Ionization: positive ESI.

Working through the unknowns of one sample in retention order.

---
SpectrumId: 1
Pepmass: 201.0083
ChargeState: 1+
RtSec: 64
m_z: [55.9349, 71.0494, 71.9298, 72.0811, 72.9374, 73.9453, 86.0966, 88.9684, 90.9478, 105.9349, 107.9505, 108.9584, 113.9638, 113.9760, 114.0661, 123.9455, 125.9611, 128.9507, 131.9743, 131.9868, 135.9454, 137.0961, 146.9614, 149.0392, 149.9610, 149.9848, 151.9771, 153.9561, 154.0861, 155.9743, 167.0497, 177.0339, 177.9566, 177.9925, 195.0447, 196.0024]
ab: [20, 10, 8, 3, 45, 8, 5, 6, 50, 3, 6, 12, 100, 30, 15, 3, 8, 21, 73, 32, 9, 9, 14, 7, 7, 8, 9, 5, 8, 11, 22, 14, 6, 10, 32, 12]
Reads as inorganic or metal-containing ion.

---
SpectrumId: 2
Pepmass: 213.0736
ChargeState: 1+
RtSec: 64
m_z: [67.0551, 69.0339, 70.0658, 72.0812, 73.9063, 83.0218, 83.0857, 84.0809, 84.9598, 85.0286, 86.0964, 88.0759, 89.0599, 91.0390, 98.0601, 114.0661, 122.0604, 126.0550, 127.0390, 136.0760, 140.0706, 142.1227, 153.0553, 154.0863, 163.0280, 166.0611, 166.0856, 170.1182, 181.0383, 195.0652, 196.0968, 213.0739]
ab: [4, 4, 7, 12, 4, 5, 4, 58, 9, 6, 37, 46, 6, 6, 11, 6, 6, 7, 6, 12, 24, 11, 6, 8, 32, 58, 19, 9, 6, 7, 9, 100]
Low-mass fragments fit 140.0706 C7H10NO2+, 136.0760 C8H10NO+, 122.0604 C7H8NO+, 114.0661 C4H8N3O+, 91.0390 C3H7O3+, 89.0599 C4H9O2+, 85.0286 C4H5O2+, 83.0857 C6H11+, 70.0658 C4H8N+, 69.0339 C4H5O+. Commonly read as 136.0760 (tyrosine immonium), though other structures fit.

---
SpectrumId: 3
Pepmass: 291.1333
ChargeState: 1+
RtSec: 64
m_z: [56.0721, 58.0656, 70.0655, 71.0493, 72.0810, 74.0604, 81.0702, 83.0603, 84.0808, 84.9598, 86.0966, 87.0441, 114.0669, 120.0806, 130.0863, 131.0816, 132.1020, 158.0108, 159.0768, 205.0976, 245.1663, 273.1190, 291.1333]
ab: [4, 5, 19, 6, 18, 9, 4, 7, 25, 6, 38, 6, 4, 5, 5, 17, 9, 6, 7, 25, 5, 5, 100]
annotation: [null, "C3H8N+", "C4H8N+", "C4H7O+", "C4H10N+", "C3H8NO+", "C6H9+", "C4H7N2+", "C5H10N+", null, "C5H12N+", "C4H7O2+", null, "C8H10N+ (loss of C7H9NO4)", "C6H12NO2+ (loss of C9H7NO2)", "C5H11N2O2+ (loss of C10H8O2)", "C6H14NO2+ (loss of C9H5NO2)", null, "C6H11N2O3+ (loss of C9H8O)", "C11H13N2O2+ (loss of C4H6O2)", null, null, "precursor"]
Tentative composition C15H19N2O4+.

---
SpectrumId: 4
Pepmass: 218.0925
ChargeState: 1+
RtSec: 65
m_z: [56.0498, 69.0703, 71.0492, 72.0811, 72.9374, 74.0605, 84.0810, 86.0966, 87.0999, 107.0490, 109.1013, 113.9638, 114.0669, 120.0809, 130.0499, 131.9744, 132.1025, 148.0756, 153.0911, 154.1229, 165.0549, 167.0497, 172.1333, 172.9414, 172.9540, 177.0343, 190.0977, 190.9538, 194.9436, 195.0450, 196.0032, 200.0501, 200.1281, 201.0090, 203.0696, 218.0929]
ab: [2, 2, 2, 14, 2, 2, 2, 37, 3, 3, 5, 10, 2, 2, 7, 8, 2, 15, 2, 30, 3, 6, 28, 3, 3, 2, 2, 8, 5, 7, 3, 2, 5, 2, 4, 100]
Tentative composition C11H12N3O2+. This spectrum alone may not be enough to confirm it.

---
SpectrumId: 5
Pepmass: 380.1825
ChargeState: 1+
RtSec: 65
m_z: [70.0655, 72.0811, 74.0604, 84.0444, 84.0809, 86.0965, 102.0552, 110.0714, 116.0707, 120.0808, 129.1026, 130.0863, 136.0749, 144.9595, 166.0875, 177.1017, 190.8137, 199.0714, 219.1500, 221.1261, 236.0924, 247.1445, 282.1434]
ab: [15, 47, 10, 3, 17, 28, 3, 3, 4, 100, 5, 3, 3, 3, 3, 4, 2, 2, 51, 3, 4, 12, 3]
annotation: ["C4H8N+", "C4H10N+", "C3H8NO+", null, "C5H10N+", "C5H12N+", null, null, "C5H10NO2+", "C8H10N+", "C6H13N2O+", null, null, null, null, null, null, null, "C13H19N2O+ (loss of C5H7NO5)", null, null, "C14H19N2O2+ (loss of C4H7NO4)", null]
[M+H]+ of C18H25N3O6; a weak lead is Val-Phe-Asp, CC(C)C(N)C(=O)NC(Cc1ccccc1)C(=O)NC(CC(=O)O)C(=O)O or something close to it. Likely class: Polypeptides.
Chance of each structure for C18H25N3O6 [M+H]+: Val-Phe-Asp, CC(C)C(N)C(=O)NC(Cc1ccccc1)C(=O)NC(CC(=O)O)C(=O)O: 69%; not listed: 31%

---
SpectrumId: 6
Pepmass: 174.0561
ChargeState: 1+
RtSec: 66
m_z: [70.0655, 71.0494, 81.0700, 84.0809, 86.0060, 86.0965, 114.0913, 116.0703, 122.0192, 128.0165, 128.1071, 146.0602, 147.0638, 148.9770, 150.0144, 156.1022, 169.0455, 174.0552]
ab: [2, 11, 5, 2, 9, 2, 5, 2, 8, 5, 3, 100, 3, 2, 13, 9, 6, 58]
No confident match or formula.

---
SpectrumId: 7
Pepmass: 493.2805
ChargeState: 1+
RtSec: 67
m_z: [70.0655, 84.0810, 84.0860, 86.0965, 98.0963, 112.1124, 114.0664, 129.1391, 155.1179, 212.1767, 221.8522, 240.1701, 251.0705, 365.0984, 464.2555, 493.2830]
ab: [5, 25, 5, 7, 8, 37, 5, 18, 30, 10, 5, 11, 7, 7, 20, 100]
annotation: ["C4H8N+", "C5H10N+", null, "C5H12N+", "C6H12N+", "C7H14N+", "C4H8N3O+", "C7H17N2+", "C8H15N2O+", "C11H22N3O+", null, "C12H22N3O2+", "C16H11O3+", null, "C27H34N3O4+ (loss of CH3N)", "precursor"]
[M+H]+ of C28H36N4O4; a weak lead is O=C1C2c3cc(ccc3OC2c2ccc(O)cc2)C2CC(O)=NCCCN1CCCCNCCCN2 or something close to it. Likely class: 2-arylbenzofuran flavonoids.
Chance of each structure for C28H36N4O4 [M+H]+: O=C1C2c3cc(ccc3OC2c2ccc(O)cc2)C2CC(O)=NCCCN1CCCCNCCCN2: 36%; O=C1CC2NCCCNCCCCN(CCCN1)C(=O)C1c3c(cccc32)OC1c1ccc(O)cc1: 12%; O=C1CC2NCCCNCCCCN(CCCN1)C(=O)C=Cc1ccc(O)c(c1)Oc1ccc2cc1: 9%; O=C1CC2NCCCCNCCCN(CCCN1)C(=O)C1c3cc2ccc3OC1c1ccc(O)cc1: 6%; not listed: 37%

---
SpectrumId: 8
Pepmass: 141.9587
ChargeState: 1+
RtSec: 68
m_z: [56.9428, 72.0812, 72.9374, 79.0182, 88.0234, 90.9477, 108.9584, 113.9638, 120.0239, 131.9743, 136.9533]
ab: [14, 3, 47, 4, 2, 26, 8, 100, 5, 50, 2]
Reads as inorganic or metal-containing ion.
